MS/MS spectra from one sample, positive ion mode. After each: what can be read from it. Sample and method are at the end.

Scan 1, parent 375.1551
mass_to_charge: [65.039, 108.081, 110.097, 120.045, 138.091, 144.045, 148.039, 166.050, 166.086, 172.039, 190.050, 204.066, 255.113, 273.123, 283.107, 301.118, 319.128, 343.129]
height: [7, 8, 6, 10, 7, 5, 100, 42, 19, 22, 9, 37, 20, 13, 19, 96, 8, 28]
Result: C19H23N2O6+; most likely C19H22N2O6 as [M+H]+. No structure assigned. Confidence 0.85. CE 27.5.
Peak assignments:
343.129 = C18H19N2O5+ loss of CH4O
319.128 = C16H19N2O5+ loss of C3H4O
301.118 = C16H17N2O4+ loss of C3H6O2
283.107 = C16H15N2O3+ loss of C3H8O3
273.123 = C15H17N2O3+ loss of C4H6O3
255.113 = C15H15N2O2+ loss of C4H8O4
204.066 = C11H10NO3+ loss of C8H13NO3
190.050 = C10H8NO3+ loss of C9H15NO3
172.039 = C10H6NO2+
166.086 = C9H12NO2+
166.050 = C8H8NO3+
148.039 = C8H6NO2+
144.045 = C9H6NO+
138.091 = C8H12NO+
120.045 = C7H6NO+
110.097 = C7H12N+
108.081 = C7H10N+
65.039 = C5H5+

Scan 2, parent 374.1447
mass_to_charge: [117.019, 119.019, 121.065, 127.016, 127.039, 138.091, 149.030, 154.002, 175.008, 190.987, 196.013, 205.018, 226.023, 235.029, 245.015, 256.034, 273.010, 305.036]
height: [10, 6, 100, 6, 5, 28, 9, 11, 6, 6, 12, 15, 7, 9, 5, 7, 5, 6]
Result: Ion formula probably C16H24NO9+. Confidence 0.53. CE 27.5.
Peak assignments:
175.008 = C2H7O9+ loss of C14H17N
138.091 = C8H12NO+
127.039 = C6H7O3+
121.065 = C8H9O+
117.019 = C4H5O4+

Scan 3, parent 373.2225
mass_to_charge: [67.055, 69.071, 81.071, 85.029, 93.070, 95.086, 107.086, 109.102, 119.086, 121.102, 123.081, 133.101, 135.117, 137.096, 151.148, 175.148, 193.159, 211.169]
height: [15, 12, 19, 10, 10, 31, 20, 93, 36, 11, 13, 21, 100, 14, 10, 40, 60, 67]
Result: C19H33O7+; most likely C19H32O7 as [M+H]+. No structure assigned. Class: Fatty Acyls. Confidence 0.97. CE 27.5.
Candidates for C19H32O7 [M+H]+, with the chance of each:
12% CC1=CC(=O)CC(C)(C)C1CCC(C)OC1OC(CO)C(O)C(O)C1O
88% something else
Peak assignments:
211.169 = C13H23O2+ loss of C6H10O5
193.159 = C13H21O+ loss of C6H12O6
175.148 = C13H19+ loss of C6H14O7
151.148 = C11H19+
137.096 = C9H13O+
135.117 = C10H15+
133.101 = C10H13+
123.081 = C8H11O+
121.102 = C9H13+
119.086 = C9H11+
109.102 = C8H13+
107.086 = C8H11+
95.086 = C7H11+
93.070 = C7H9+
85.029 = C4H5O2+
81.071 = C6H9+
69.071 = C5H9+
67.055 = C5H7+

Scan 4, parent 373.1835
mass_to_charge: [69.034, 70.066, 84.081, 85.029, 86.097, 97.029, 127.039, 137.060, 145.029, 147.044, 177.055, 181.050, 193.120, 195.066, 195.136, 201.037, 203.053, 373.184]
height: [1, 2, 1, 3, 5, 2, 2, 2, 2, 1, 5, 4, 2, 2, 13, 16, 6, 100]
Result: Losses from the precursor: C6H12O6 to 193.120. Fragments with one fitting formula: 127.039 C6H7O3+, 97.029 C5H5O2+, 86.097 C5H12N+, 85.029 C4H5O2+, 84.081 C5H10N+, 70.066 C4H8N+. Often a marker: 86.097 (leucine or isoleucine immonium); isomers are possible. No formula scored well. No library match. CE 27.5.

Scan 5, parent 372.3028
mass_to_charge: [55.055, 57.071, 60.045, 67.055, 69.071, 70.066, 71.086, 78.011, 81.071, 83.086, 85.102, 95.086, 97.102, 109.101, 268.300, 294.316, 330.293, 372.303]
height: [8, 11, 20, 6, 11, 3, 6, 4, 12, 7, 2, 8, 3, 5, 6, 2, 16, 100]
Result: Losses from the precursor: C2H2O to 330.293. Fragments with one fitting formula: 109.101 C8H13+, 97.102 C7H13+, 95.086 C7H11+, 85.102 C6H13+, 83.086 C6H11+, 81.071 C6H9+, 70.066 C4H8N+. Often a marker: 70.066 (proline immonium); isomers are possible. No formula scored well. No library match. CE 27.5.

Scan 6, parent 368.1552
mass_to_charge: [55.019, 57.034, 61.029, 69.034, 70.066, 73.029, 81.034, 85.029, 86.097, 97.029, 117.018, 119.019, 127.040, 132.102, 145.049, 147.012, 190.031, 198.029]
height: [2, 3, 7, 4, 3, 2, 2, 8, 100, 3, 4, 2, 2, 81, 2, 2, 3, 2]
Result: Candidate ion formulas, none certain: C14H26NO10+, score 0.79. If C14H26NO10+: fragment formulas: 117.018 C4H5O4+, 85.029 C4H5O2+, 61.029 C2H5O2+. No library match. CE 27.5.

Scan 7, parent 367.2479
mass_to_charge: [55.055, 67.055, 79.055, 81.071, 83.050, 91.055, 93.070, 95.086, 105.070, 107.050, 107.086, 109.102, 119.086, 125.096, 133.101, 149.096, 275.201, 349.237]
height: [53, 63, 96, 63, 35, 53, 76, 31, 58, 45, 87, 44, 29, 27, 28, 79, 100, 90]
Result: Tentatively the lipid MG 18:4;O (C21H34O5, [M+H]+). Confidence 0.69. CE 27.5.
Peak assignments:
349.237 = C21H33O4+ loss of H2O
275.201 = C18H27O2+ loss of C3H8O3
149.096 = C10H13O+
133.101 = C10H13+
125.096 = C8H13O+
119.086 = C9H11+
109.102 = C8H13+
107.086 = C8H11+
107.050 = C7H7O+
105.070 = C8H9+
95.086 = C7H11+
93.070 = C7H9+
91.055 = C7H7+
83.050 = C5H7O+
81.071 = C6H9+
79.055 = C6H7+
67.055 = C5H7+
55.055 = C4H7+

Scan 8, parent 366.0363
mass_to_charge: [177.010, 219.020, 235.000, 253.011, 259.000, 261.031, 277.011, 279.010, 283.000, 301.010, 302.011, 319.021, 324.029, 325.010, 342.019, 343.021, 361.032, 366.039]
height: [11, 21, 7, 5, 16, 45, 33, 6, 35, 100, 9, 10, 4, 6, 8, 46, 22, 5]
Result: Likely metal adduct ion. Confidence 0.53. CE 27.5.

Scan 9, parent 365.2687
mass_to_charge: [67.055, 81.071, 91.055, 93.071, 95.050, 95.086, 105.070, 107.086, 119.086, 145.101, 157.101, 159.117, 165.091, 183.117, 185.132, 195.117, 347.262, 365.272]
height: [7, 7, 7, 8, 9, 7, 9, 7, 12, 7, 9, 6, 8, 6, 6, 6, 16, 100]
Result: Fragments with one fitting formula: 159.117 C12H15+, 157.101 C12H13+, 145.101 C11H13+, 119.086 C9H11+, 107.086 C8H11+, 105.070 C8H9+, 95.086 C7H11+, 95.050 C6H7O+, 93.071 C7H9+, 91.055 C7H7+, 81.071 C6H9+. Often a marker: 91.055 (benzyl or tropylium); isomers are possible. No formula scored well. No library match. CE 27.5.

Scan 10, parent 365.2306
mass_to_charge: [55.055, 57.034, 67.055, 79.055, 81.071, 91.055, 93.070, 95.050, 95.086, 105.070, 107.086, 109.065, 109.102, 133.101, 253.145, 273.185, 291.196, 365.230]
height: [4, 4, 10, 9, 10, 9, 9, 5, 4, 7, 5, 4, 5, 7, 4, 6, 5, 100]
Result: Fragments with one fitting formula: 133.101 C10H13+, 109.102 C8H13+, 109.065 C7H9O+, 107.086 C8H11+, 105.070 C8H9+, 95.086 C7H11+, 95.050 C6H7O+, 93.070 C7H9+, 91.055 C7H7+, 81.071 C6H9+, 79.055 C6H7+. Often a marker: 91.055 (benzyl or tropylium); isomers are possible. No formula scored well. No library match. CE 27.5.

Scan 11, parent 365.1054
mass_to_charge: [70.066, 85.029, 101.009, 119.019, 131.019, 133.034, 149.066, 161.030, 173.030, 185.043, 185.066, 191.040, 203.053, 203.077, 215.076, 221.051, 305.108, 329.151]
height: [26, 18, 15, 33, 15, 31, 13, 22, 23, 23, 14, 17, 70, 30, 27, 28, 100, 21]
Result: Losses from the precursor: C6H10O5 to 203.053, C6H12O6 to 185.043. Fragments with one fitting formula: 85.029 C4H5O2+. No formula scored well. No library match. CE 27.5.

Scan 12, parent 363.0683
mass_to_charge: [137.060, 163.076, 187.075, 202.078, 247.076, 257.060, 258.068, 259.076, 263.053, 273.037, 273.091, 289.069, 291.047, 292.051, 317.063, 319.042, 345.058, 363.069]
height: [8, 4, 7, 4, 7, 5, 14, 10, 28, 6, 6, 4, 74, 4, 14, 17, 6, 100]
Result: Losses from the precursor: CH2O2 to 317.063. Candidate ion formulas, none certain: C21H15O4S+, score 0.47; C16H16ClN4O2S+, score 0.27; C13H19N2O6S2+, score 0.16. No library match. CE 27.5.

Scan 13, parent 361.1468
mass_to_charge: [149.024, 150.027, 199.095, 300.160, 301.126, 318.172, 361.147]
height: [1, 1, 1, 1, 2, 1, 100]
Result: Ion formula probably C14H26NaO9+. Confidence 0.74. CE 27.5.
Peak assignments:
361.147 = C14H26NaO9+ precursor
301.126 = C12H22NaO7+ loss of C2H4O2
199.095 = C8H16NaO4+ loss of C6H10O5
149.024 = C8H5O3+

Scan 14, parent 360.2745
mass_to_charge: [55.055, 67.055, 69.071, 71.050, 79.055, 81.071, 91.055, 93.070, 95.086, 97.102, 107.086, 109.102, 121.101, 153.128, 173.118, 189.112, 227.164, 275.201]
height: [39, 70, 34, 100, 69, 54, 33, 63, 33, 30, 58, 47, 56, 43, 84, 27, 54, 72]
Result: C19H38NO5+; most likely C19H34O5 as [M+NH4]+. No structure assigned. Confidence 0.81. CE 27.5.
Peak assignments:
275.201 = C18H27O2+ loss of CH11NO3
227.164 = C13H23O3+ loss of C6H15NO2
189.112 = C9H17O4+ loss of C10H21NO
173.118 = C9H17O3+ loss of C10H21NO2
153.128 = C10H17O+
121.101 = C9H13+
109.102 = C8H13+
107.086 = C8H11+
97.102 = C7H13+
95.086 = C7H11+
93.070 = C7H9+
91.055 = C7H7+
81.071 = C6H9+
79.055 = C6H7+
71.050 = C4H7O+
69.071 = C5H9+
67.055 = C5H7+
55.055 = C4H7+

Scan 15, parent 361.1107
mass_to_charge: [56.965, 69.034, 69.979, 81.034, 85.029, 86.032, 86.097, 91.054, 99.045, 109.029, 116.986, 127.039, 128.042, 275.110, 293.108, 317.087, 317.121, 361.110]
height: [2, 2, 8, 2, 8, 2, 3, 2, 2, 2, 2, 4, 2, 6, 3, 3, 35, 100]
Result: Ion formula probably C13H22NaO10+. Confidence 0.61. CE 27.5.
Peak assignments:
361.110 = C13H22NaO10+ precursor
317.121 = C12H22NaO8+ loss of CO2
275.110 = C10H20NaO7+ loss of C3H2O3
127.039 = C6H7O3+
109.029 = C6H5O2+
99.045 = C5H7O2+
91.054 = C7H7+
85.029 = C4H5O2+
81.034 = C5H5O+
69.034 = C4H5O+

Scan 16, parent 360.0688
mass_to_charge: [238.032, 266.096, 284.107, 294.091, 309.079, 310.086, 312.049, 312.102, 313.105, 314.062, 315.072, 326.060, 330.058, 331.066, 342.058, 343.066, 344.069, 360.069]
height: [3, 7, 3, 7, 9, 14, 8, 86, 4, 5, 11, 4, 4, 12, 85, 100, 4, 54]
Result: Losses from the precursor: H2O to 342.058. Candidate ion formulas, none certain: C21H14NO3S+, score 0.63; C13H18N3O5S2+, score 0.36. The first would be C21H13NO3S as [M+H]+. If C21H14NO3S+: main product ions: 342.058 C21H12NO2S+, 330.058 C20H12NO2S+, 312.102 C21H14NO2+, 310.086 C21H12NO2+, 266.096 C20H12N+. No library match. CE 27.5.

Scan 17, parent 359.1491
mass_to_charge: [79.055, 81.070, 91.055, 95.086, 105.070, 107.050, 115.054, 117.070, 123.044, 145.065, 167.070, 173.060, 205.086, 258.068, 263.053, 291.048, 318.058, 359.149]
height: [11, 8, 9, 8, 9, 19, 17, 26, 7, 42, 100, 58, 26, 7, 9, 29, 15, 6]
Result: [M+H]+ of C20H22O6; best candidate, uncertain: COc1cc(C=CC=Cc2cc(OC)c(O)c(OC)c2)cc(OC)c1O. Confidence 0.65. CE 27.5.
Candidates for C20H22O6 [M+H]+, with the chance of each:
65% COc1cc(C=CC=Cc2cc(OC)c(O)c(OC)c2)cc(OC)c1O
11% COc1cc(C2COc3c(OC)cc(C=CCO)cc32)cc(OC)c1O
24% something else
Peak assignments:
359.149 = C20H23O6+ precursor
205.086 = C12H13O3+ loss of C8H10O3
173.060 = C11H9O2+ loss of C9H14O4
167.070 = C9H11O3+ loss of C11H12O3
145.065 = C10H9O+
123.044 = C7H7O2+
117.070 = C9H9+
115.054 = C9H7+
107.050 = C7H7O+
105.070 = C8H9+
95.086 = C7H11+
91.055 = C7H7+
81.070 = C6H9+
79.055 = C6H7+

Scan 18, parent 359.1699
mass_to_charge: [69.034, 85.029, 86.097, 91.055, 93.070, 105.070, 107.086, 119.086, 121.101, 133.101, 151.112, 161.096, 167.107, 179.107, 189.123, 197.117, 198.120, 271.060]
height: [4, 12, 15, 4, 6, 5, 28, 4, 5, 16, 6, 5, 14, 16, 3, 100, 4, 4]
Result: Losses from the precursor: C6H10O5 to 197.117, C6H12O6 to 179.107. Fragments with one fitting formula: 151.112 C10H15O+, 133.101 C10H13+, 107.086 C8H11+, 105.070 C8H9+, 93.070 C7H9+, 86.097 C5H12N+, 85.029 C4H5O2+. No formula scored well. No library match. CE 27.5.

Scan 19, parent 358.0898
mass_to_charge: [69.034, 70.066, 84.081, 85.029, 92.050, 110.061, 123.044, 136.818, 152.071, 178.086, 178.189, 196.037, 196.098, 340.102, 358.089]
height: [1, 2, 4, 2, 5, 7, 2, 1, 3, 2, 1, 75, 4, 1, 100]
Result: Losses from the precursor: C6H10O5 to 196.037. Candidate ion formulas, none certain: C16H17NNaO7+, score 0.57; C11H21NO10P+, score 0.30; C13H21KNO8+, score 0.11. The first would be C16H17NO7 as [M+Na]+. If C16H17NNaO7+: assigned ions: 196.098 C10H14NO3+, 196.037 C10H7NNaO2+, 152.071 C8H10NO2+, 110.061 C6H8NO+, 92.050 C6H6N+, 84.081 C5H10N+. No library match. CE 27.5.

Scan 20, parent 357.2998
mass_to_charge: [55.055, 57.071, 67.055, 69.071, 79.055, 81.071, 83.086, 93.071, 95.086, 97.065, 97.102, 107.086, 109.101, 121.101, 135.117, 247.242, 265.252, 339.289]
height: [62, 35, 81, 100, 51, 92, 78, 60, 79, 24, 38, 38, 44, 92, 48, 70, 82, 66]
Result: Tentatively the lipid MG 18:1 (C21H40O4, [M+H]+). Confidence 0.50. CE 27.5.
Peak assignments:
265.252 = C18H33O+ loss of C3H8O3
247.242 = C18H31+ loss of C3H10O4
135.117 = C10H15+
121.101 = C9H13+
109.101 = C8H13+
107.086 = C8H11+
97.102 = C7H13+
97.065 = C6H9O+
95.086 = C7H11+
93.071 = C7H9+
83.086 = C6H11+
81.071 = C6H9+
79.055 = C6H7+
69.071 = C5H9+
67.055 = C5H7+
57.071 = C4H9+
55.055 = C4H7+

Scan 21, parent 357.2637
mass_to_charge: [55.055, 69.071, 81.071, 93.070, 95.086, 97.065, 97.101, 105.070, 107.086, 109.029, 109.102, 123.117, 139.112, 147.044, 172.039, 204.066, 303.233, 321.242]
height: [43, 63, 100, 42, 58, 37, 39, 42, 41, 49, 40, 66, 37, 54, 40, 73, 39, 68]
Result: C20H37O5+; most likely C20H36O5 as [M+H]+. No structure assigned. Confidence 0.73. CE 27.5.
Peak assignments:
321.242 = C20H33O3+ loss of 2 H2O
303.233 = C20H31O2+ loss of 3 H2O
147.044 = C9H7O2+
139.112 = C9H15O+
123.117 = C9H15+
109.102 = C8H13+
109.029 = C6H5O2+
107.086 = C8H11+
105.070 = C8H9+
97.101 = C7H13+
97.065 = C6H9O+
95.086 = C7H11+
93.070 = C7H9+
81.071 = C6H9+
69.071 = C5H9+
55.055 = C4H7+

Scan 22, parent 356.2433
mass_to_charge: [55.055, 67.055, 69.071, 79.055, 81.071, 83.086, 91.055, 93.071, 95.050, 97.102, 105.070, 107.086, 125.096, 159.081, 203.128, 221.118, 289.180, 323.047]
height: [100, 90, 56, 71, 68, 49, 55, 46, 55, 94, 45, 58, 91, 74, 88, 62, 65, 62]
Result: C19H34NO5+; most likely C19H30O5 as [M+NH4]+. No structure assigned. Confidence 0.82. CE 27.5.
Peak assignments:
289.180 = C18H25O3+ loss of CH9NO2
203.128 = C10H19O4+ loss of C9H15NO
159.081 = C11H11O+ loss of C8H23NO4
125.096 = C8H13O+
107.086 = C8H11+
105.070 = C8H9+
97.102 = C7H13+
95.050 = C6H7O+
93.071 = C7H9+
91.055 = C7H7+
83.086 = C6H11+
81.071 = C6H9+
79.055 = C6H7+
69.071 = C5H9+
67.055 = C5H7+
55.055 = C4H7+

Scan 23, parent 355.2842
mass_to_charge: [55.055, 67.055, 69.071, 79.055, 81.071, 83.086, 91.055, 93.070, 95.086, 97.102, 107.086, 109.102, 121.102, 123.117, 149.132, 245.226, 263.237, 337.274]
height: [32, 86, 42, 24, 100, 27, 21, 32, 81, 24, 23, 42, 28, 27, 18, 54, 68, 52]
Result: C21H39O4+; most likely C21H38O4 as [M+H]+. No structure assigned. Confidence 0.96. CE 27.5.
Peak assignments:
337.274 = C21H37O3+ loss of H2O
263.237 = C18H31O+ loss of C3H8O3
245.226 = C18H29+ loss of C3H10O4
149.132 = C11H17+
123.117 = C9H15+
121.102 = C9H13+
109.102 = C8H13+
107.086 = C8H11+
97.102 = C7H13+
95.086 = C7H11+
93.070 = C7H9+
91.055 = C7H7+
83.086 = C6H11+
81.071 = C6H9+
79.055 = C6H7+
69.071 = C5H9+
67.055 = C5H7+
55.055 = C4H7+

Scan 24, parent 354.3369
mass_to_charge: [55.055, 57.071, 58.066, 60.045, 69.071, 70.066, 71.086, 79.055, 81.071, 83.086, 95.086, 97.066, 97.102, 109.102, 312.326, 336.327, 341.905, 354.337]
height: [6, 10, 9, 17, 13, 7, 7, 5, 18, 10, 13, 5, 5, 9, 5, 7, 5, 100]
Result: C22H44NO2+; most likely C22H43NO2 as [M+H]+. No structure assigned. Confidence 0.72. CE 27.5.
Peak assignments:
354.337 = C22H44NO2+ precursor
336.327 = C22H42NO+ loss of H2O
109.102 = C8H13+
97.102 = C7H13+
97.066 = C6H9O+
95.086 = C7H11+
83.086 = C6H11+
81.071 = C6H9+
79.055 = C6H7+
71.086 = C5H11+
70.066 = C4H8N+
69.071 = C5H9+
60.045 = C2H6NO+
58.066 = C3H8N+
57.071 = C4H9+
55.055 = C4H7+

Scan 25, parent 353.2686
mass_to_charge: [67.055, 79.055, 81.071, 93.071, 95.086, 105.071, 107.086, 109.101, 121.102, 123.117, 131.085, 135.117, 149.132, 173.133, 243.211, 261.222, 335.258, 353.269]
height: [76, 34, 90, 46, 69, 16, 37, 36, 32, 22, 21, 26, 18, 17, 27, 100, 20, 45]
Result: Tentatively the lipid MG 18:3 (C21H36O4, [M+H]+). Confidence 0.57. CE 27.5.
Peak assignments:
353.269 = C21H37O4+ precursor
335.258 = C21H35O3+ loss of H2O
261.222 = C18H29O+ loss of C3H8O3
243.211 = C18H27+ loss of C3H10O4
173.133 = C13H17+ loss of C8H20O4
149.132 = C11H17+
135.117 = C10H15+
131.085 = C10H11+
123.117 = C9H15+
121.102 = C9H13+
109.101 = C8H13+
107.086 = C8H11+
105.071 = C8H9+
95.086 = C7H11+
93.071 = C7H9+
81.071 = C6H9+
79.055 = C6H7+
67.055 = C5H7+

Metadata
Organism listed for the study: Musa balbisiana
Instrument: Q Exactive
Project: Reference metabolome of Musa balbisiana, several tissues, redundant spectra removed
